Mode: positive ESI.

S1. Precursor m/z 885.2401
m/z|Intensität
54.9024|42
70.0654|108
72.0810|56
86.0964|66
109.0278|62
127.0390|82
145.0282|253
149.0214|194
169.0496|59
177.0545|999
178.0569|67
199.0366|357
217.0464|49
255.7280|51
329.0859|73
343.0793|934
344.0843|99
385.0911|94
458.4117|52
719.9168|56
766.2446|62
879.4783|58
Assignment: Fragments with one fitting formula: 127.0390 C6H7O3+, 86.0964 C5H12N+, 72.0810 C4H10N+, 70.0654 C4H8N+. Formula: undetermined. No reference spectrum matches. tR 4.1 min.

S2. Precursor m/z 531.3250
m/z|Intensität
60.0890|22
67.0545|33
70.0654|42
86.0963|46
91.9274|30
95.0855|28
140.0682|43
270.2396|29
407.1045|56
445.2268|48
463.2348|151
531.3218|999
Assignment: Fragments with one fitting formula: 95.0855 C7H11+, 86.0963 C5H12N+, 70.0654 C4H8N+, 67.0545 C5H7+. Often a marker: 86.0963 (leucine or isoleucine immonium), 70.0654 (proline immonium); isomers are possible. Formula: undetermined. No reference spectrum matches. tR 4.1 min.

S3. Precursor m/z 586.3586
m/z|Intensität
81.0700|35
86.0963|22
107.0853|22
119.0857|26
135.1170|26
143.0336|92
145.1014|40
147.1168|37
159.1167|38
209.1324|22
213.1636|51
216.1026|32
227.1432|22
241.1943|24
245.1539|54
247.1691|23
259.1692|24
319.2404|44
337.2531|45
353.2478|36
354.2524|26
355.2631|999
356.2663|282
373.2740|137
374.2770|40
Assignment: Ion C30H52NO10+, likely [M+NH4]+ of C30H48O10; structure open. Much of the strong signal is not assigned to this ion. tR 4.1 min.

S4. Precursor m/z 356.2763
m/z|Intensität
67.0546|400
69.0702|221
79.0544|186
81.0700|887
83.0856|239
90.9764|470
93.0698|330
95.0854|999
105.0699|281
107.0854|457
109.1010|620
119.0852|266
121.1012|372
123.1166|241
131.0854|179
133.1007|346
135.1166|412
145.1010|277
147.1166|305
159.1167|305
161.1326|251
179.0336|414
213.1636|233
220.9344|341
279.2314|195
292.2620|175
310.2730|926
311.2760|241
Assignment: Precursor loses CH2O2 + H2O to 292.2620. Fragments with one fitting formula: 147.1166 C11H15+, 145.1010 C11H13+, 135.1166 C10H15+, 133.1007 C10H13+, 131.0854 C10H11+, 123.1166 C9H15+, 121.1012 C9H13+, 119.0852 C9H11+, 109.1010 C8H13+, 107.0854 C8H11+, 105.0699 C8H9+, 95.0854 C7H11+, 93.0698 C7H9+, 83.0856 C6H11+, 81.0700 C6H9+, 79.0544 C6H7+, 69.0702 C5H9+, 67.0546 C5H7+. Formula: undetermined. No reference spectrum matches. tR 4.2 min.

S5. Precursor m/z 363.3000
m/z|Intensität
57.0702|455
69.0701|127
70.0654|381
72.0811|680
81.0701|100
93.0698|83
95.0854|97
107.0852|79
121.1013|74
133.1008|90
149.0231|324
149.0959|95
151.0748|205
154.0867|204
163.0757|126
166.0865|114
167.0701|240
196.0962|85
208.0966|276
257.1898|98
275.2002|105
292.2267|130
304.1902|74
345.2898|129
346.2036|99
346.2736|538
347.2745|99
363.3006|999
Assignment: Ion formula probably C22H39N2O2+. This scan alone may not settle the call. tR 4.2 min.
Peak formulas, by exact mass: 363.3006 = C22H39N2O2+ (precursor) | 346.2736 = C22H36NO2+ loss of NH3 | 345.2898 = C22H37N2O+ loss of H2O | 292.2267 = C18H30NO2+ loss of C4H9N | 275.2002 = C18H27O2+ loss of C4H12N2 | 166.0865 = C9H12NO2+ loss of C13H27N | 163.0757 = C10H11O2+ | 154.0867 = C8H12NO2+ | 151.0748 = C9H11O2+ | 149.0959 = C10H13O+ | 133.1008 = C10H13+ | 121.1013 = C9H13+ | 107.0852 = C8H11+ | 95.0854 = C7H11+ | 93.0698 = C7H9+ | 81.0701 = C6H9+ | 72.0811 = C4H10N+ | 70.0654 = C4H8N+ | 69.0701 = C5H9+ | 57.0702 = C4H9+

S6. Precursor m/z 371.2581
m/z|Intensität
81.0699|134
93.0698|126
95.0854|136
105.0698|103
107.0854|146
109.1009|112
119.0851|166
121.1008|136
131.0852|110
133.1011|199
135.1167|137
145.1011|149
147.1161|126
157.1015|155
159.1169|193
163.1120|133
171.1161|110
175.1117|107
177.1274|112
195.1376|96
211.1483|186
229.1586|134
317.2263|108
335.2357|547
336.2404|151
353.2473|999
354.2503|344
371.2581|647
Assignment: Ion C24H35O3+, likely [M+H-2H2O]+ of C24H38O5; structure open. tR 4.2 min.
Chance of each structure for C24H38O5 [M+H-2H2O]+: CC(CCC(=O)O)C1CCC2C3C(=CC(O)C12C)C1(C)CCC(O)CC1CC3O (12%) | CC(CCC(=O)O)C1CCC2C3C(=O)C(O)C4CC(O)CCC4(C)C3CCC12C (10%) | CC(CCC(=O)O)C1CCC2C3C(O)C=C4CC(O)CCC4(C)C3C(O)CC12C (3%) | something else (75%)
Peak formulas, by exact mass: 371.2581 = C24H35O3+ (precursor) | 353.2473 = C24H33O2+ loss of H2O | 335.2357 = C24H31O+ loss of 2 H2O | 317.2263 = C24H29+ loss of 3 H2O | 229.1586 = C16H21O+ loss of C8H14O2 | 211.1483 = C16H19+ loss of C8H16O3 | 195.1376 = C12H19O2+ loss of C12H16O | 177.1274 = C12H17O+ loss of C12H18O2 | 175.1117 = C12H15O+ loss of C12H20O2 | 171.1161 = C13H15+ | 163.1120 = C11H15O+ | 159.1169 = C12H15+ | 157.1015 = C12H13+ | 147.1161 = C11H15+ | 145.1011 = C11H13+ | 135.1167 = C10H15+ | 133.1011 = C10H13+ | 131.0852 = C10H11+ | 121.1008 = C9H13+ | 119.0851 = C9H11+ | 109.1009 = C8H13+ | 107.0854 = C8H11+ | 105.0698 = C8H9+ | 95.0854 = C7H11+ | 93.0698 = C7H9+ | 81.0699 = C6H9+

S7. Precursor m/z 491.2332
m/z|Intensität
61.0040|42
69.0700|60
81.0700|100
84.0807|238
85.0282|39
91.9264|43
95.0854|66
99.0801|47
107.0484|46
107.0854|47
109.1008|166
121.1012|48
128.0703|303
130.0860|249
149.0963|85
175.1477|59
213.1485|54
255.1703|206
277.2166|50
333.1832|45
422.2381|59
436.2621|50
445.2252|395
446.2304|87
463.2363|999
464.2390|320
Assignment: Fragments with one fitting formula: 149.0963 C10H13O+, 109.1008 C8H13+, 95.0854 C7H11+, 84.0807 C5H10N+, 81.0700 C6H9+, 69.0700 C5H9+. Often a marker: 84.0807 (lysine or pipecolate immonium); isomers are possible. Formula: undetermined. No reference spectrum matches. tR 4.2 min.

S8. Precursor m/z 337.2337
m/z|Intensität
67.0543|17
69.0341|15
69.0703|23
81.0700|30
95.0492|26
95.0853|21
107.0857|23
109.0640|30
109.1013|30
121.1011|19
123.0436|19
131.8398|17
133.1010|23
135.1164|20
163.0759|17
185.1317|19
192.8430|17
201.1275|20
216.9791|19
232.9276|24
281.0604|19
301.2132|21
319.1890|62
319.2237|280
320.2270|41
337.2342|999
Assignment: Ion C18H34NaO4+, likely [M+Na]+ of C18H34O4; structure open. This scan alone may not settle the call. tR 4.2 min.
Peak formulas, by exact mass: 337.2342 = C18H34NaO4+ (precursor) | 319.2237 = C18H32NaO3+ loss of H2O | 185.1317 = C14H17+ loss of C4H17NaO4 | 135.1164 = C10H15+ | 133.1010 = C10H13+ | 123.0436 = C7H7O2+ | 121.1011 = C9H13+ | 109.1013 = C8H13+ | 109.0640 = C7H9O+ | 107.0857 = C8H11+ | 95.0853 = C7H11+ | 95.0492 = C6H7O+ | 81.0700 = C6H9+ | 69.0703 = C5H9+ | 69.0341 = C4H5O+ | 67.0543 = C5H7+

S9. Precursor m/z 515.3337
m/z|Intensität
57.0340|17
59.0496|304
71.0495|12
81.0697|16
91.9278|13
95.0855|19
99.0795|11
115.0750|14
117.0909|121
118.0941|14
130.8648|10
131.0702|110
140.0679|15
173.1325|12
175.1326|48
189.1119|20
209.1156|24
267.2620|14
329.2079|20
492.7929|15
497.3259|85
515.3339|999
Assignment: Ion C29H48NaO6+, likely [M+Na]+ of C29H48O6; structure open. tR 4.2 min.
Peak formulas, by exact mass: 515.3339 = C29H48NaO6+ (precursor) | 497.3259 = C29H46NaO5+ loss of H2O | 329.2079 = C19H30NaO3+ loss of C10H18O3 | 209.1156 = C10H18NaO3+ | 189.1119 = C9H17O4+ | 175.1326 = C9H19O3+ | 131.0702 = C6H11O3+ | 117.0909 = C6H13O2+ | 115.0750 = C6H11O2+ | 95.0855 = C7H11+ | 81.0697 = C6H9+ | 71.0495 = C4H7O+ | 59.0496 = C3H7O+ | 57.0340 = C3H5O+

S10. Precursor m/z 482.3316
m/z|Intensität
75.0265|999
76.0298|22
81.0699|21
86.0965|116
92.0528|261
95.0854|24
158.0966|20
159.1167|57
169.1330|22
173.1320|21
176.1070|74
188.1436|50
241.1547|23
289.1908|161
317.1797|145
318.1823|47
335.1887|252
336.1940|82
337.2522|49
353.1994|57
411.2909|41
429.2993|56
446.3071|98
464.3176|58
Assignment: Tentatively CSCCNC(=O)CCC(C)C1CCC2C3C(O)C(O)C4CC(O)CCC4(C)C3CCC12C (C27H47NO4S, [M+H]+). tR 4.2 min.
Chance of each structure for C27H47NO4S [M+H]+: CSCCNC(=O)CCC(C)C1CCC2C3C(O)C(O)C4CC(O)CCC4(C)C3CCC12C (65%) | CSCCNC(=O)CCC(C)C1CCC2C3C(O)CC4CC(O)CCC4(C)C3CC(O)C12C (6%) | something else (29%)
Peak formulas, by exact mass: 464.3176 = C27H46NO3S+ loss of H2O | 446.3071 = C27H44NO2S+ loss of 2 H2O | 411.2909 = C24H43O3S+ loss of C3H5NO | 337.2522 = C24H33O+ loss of C3H15NO3S | 317.1797 = C16H29O4S+ loss of C11H19N | 188.1436 = C13H18N+ | 176.1070 = C11H14NO+ | 159.1167 = C12H15+ | 92.0528 = C3H10NS+ | 86.0965 = C5H12N+ | 75.0265 = C3H7S+

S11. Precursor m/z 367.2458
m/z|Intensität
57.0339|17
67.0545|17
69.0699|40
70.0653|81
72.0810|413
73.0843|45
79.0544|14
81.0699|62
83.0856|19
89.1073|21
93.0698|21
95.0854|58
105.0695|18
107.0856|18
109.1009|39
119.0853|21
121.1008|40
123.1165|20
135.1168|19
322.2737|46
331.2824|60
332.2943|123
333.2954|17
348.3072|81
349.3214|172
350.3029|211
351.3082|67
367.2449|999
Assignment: Fragments with one fitting formula: 121.1008 C9H13+, 109.1009 C8H13+, 95.0854 C7H11+, 93.0698 C7H9+, 89.1073 C4H13N2+, 81.0699 C6H9+, 72.0810 C4H10N+, 70.0653 C4H8N+, 69.0699 C5H9+. Often a marker: 70.0653 (proline immonium); isomers are possible. Formula: undetermined. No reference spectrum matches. tR 4.2 min.

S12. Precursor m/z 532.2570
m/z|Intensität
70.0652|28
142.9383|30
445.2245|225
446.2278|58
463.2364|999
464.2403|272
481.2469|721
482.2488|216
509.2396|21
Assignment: Candidate ion formulas, none certain: C25H42NO9S+ (88% of fragment height). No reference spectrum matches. tR 4.2 min.

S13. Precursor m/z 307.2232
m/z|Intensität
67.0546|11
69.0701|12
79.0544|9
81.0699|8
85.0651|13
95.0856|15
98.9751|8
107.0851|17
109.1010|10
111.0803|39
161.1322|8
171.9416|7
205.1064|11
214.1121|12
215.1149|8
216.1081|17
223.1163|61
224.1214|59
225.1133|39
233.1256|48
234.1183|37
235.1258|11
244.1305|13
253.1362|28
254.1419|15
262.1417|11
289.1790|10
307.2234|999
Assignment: Fragments with one fitting formula: 109.1010 C8H13+, 107.0851 C8H11+, 95.0856 C7H11+, 85.0651 C5H9O+, 81.0699 C6H9+, 79.0544 C6H7+, 69.0701 C5H9+, 67.0546 C5H7+. Formula: undetermined. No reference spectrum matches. tR 4.2 min.

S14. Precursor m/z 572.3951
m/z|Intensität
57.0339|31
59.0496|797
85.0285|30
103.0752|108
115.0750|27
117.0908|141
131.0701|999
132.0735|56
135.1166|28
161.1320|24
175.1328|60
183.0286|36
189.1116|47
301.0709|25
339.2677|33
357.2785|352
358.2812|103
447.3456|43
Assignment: Candidate ion formulas, none certain: C34H54NO6+ (91% of fragment height). Under C34H54NO6+: fragments: 447.3456 C28H47O4+, 357.2785 C24H37O2+, 189.1116 C9H17O4+, 175.1328 C9H19O3+, 131.0701 C6H11O3+, 117.0908 C6H13O2+, 103.0752 C5H11O2+, 59.0496 C3H7O+. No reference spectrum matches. tR 4.3 min.

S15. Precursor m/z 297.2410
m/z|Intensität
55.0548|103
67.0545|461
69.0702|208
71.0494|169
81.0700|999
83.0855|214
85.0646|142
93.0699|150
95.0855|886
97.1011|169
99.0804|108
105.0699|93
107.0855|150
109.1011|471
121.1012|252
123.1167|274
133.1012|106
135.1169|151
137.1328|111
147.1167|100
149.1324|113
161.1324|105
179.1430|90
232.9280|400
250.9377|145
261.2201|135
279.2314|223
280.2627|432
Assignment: Tentatively the lipid FA 18:1;O2 (C18H34O4, [M+H-H2O]+). tR 4.3 min.
Peak formulas, by exact mass: 279.2314 = C18H31O2+ loss of H2O | 261.2201 = C18H29O+ loss of 2 H2O | 179.1430 = C12H19O+ loss of C6H14O2 | 161.1324 = C12H17+ loss of C6H16O3 | 149.1324 = C11H17+ loss of C7H16O3 | 147.1167 = C11H15+ loss of C7H18O3 | 137.1328 = C10H17+ loss of C8H16O3 | 135.1169 = C10H15+ loss of C8H18O3 | 133.1012 = C10H13+ loss of C8H20O3 | 123.1167 = C9H15+ loss of C9H18O3 | 121.1012 = C9H13+ loss of C9H20O3 | 109.1011 = C8H13+ loss of C10H20O3 | 107.0855 = C8H11+ loss of C10H22O3 | 105.0699 = C8H9+ loss of C10H24O3 | 99.0804 = C6H11O+ loss of C12H22O2 | 97.1011 = C7H13+ | 95.0855 = C7H11+ | 93.0699 = C7H9+ | 85.0646 = C5H9O+ | 83.0855 = C6H11+ | 81.0700 = C6H9+ | 71.0494 = C4H7O+ | 69.0702 = C5H9+ | 67.0545 = C5H7+ | 55.0548 = C4H7+

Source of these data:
Organism: Mus musculus
Mass spectrometer: Q Exactive
Strain: C57BL/6N
Material: feces
Method: C18 UHPLC, Q Exactive, positive mode
Study: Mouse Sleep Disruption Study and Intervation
Tags: Sleep Disruption
